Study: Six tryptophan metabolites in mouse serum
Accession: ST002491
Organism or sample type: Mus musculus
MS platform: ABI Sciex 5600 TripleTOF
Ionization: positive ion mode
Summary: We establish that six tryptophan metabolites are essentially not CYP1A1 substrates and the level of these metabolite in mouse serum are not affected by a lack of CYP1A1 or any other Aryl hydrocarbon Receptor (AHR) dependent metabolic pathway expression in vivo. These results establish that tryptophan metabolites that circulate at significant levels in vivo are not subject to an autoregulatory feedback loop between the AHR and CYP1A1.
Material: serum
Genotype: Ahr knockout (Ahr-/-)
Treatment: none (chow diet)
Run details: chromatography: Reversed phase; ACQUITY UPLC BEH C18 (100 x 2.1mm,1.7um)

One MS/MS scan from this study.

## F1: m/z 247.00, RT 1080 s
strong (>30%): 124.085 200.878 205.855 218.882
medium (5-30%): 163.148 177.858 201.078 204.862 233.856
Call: Likely inorganic or metal-containing ion. (p = 0.80)
